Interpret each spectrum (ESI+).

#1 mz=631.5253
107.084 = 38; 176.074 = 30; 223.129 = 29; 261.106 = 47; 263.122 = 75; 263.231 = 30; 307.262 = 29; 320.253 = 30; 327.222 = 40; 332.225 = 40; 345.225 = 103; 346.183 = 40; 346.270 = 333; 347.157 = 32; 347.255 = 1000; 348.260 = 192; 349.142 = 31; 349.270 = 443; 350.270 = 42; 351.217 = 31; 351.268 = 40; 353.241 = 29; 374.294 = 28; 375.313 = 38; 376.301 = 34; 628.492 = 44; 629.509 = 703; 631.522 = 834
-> Likely inorganic or metal-containing ion. A better scan would help confirm this. Retention 10.6 min.

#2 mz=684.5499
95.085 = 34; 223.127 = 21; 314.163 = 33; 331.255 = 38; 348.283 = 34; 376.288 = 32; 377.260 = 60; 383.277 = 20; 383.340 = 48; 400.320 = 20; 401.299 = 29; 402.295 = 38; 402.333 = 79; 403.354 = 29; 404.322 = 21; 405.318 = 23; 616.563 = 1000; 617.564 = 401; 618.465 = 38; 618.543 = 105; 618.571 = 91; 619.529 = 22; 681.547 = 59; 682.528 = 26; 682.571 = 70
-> Likely inorganic or metal-containing ion. Retention 10.6 min.

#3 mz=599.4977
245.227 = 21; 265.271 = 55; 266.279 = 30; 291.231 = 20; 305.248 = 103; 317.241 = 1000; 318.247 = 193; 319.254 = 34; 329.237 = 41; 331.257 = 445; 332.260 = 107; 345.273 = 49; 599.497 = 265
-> Ion formula probably C37H68NaO4+. A better scan would help confirm this. Some main peaks are unassigned, so the spectrum may be mixed. Retention 10.7 min.

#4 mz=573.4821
264.265 = 49; 279.223 = 35; 289.215 = 41; 303.230 = 55; 317.242 = 1000 "C19H34NaO2+"; 318.171 = 22; 318.244 = 218; 319.253 = 28; 331.261 = 72 "C20H36NaO2+"; 570.499 = 24; 571.503 = 23; 573.484 = 117 "precursor"
-> Ion formula probably C35H66NaO4+. A better scan would help confirm this. Retention 10.7 min.

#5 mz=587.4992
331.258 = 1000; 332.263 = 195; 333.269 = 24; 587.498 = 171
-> Formula candidates: C33H67N2O6+ (score 0.31, explains 87%). Retention 11.0 min.

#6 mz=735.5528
137.123 = 56; 147.044 = 63 "C9H7O2+"; 175.035 = 74 "C8H8NaO3+"; 245.185 = 72 "C15H26NaO+"; 252.110 = 60; 323.270 = 77; 325.209 = 115; 331.238 = 83; 351.248 = 86 "C19H36NaO4+"; 351.290 = 150 "C22H39O3+"; 369.351 = 59; 451.319 = 62; 453.324 = 154 "C26H45O6+"; 455.367 = 65; 458.295 = 60; 671.968 = 66; 699.536 = 61; 700.536 = 70; 717.485 = 86; 717.547 = 313 "C45H74NaO5+"; 718.352 = 63; 718.539 = 172; 719.547 = 97; 732.541 = 96; 732.607 = 95; 733.549 = 176; 733.581 = 226; 735.549 = 1000 "precursor"
-> Ion formula probably C45H76NaO6+. Retention 11.1 min.

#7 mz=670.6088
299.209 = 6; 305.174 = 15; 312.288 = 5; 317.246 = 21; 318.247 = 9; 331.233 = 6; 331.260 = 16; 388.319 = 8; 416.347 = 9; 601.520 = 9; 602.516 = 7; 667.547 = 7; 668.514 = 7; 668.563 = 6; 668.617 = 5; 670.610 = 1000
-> Ion formula probably C44H80NO3+. A better scan would help confirm this. Retention 11.4 min.

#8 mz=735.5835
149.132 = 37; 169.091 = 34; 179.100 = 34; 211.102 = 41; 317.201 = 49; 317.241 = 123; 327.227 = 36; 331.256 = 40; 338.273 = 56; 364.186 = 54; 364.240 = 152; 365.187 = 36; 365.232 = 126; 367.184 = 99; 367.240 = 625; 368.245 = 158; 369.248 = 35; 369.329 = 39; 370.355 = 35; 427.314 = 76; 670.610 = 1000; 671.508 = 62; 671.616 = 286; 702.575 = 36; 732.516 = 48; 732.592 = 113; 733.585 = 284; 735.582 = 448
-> Ion formula probably C46H80NaO5+. A better scan would help confirm this. Retention 11.7 min.

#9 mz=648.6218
109.098 = 34; 147.116 = 31; 189.038 = 32; 226.952 = 42; 252.267 = 138 "C17H34N+"; 262.246 = 178; 264.267 = 1000 "C18H34N+"; 265.263 = 114; 280.261 = 37; 282.276 = 152; 283.278 = 41; 364.273 = 36; 392.250 = 32; 630.624 = 30; 645.511 = 34; 645.564 = 115; 645.599 = 113; 646.481 = 29; 646.587 = 42
-> Ion formula probably C42H82NO3+. A better scan would help confirm this. Retention 11.8 min.

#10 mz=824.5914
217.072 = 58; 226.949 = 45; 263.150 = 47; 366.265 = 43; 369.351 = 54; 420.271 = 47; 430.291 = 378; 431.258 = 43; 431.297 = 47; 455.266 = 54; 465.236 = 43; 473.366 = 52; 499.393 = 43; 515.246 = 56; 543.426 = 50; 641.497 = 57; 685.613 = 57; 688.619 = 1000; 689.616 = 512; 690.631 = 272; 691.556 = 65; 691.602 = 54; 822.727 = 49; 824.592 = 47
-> Ion formula probably C47H85NO8P+. Retention 12.1 min.

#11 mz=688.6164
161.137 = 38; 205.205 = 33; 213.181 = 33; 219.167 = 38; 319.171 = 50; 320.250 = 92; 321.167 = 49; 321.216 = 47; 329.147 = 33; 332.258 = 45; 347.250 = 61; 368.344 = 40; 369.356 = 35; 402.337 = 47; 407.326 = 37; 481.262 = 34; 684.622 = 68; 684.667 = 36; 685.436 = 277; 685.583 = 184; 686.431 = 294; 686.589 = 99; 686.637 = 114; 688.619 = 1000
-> Ion formula probably C42H83NNaO4+. Another ion of the same compound would help confirm this. Retention 12.1 min.

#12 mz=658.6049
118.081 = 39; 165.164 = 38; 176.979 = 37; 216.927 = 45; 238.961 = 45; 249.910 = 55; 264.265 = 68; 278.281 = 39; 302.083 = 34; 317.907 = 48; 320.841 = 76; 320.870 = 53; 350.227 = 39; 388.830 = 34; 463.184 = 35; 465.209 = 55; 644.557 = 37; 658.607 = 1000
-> Ion formula probably C43H80NO3+. A better scan would help confirm this. Retention 12.2 min.

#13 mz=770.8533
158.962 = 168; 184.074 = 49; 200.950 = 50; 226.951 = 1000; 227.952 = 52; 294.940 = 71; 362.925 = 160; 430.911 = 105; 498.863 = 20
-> Reads as salt cluster ion (C11H7O18F6Na10+). A better scan would help confirm this. Retention 12.3 min.

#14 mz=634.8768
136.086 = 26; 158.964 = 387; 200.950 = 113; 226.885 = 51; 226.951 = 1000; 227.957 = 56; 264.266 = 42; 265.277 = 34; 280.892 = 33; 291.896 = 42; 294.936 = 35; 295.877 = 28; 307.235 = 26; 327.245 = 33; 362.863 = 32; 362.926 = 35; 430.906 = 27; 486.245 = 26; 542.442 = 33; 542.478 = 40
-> Likely inorganic or metal-containing ion. Retention 12.3 min.

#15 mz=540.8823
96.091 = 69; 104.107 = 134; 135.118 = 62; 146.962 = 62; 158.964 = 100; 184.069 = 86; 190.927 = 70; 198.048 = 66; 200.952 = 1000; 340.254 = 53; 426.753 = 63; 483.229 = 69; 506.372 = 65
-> Likely inorganic or metal-containing ion. A better scan would help confirm this. Retention 12.3 min.

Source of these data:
Source given for the study: animalia
Mass spectrometer: maXis
Preparation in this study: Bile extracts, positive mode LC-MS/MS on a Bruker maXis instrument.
Method: positive mode LC-MS/MS, maXis
Material: bile
Title: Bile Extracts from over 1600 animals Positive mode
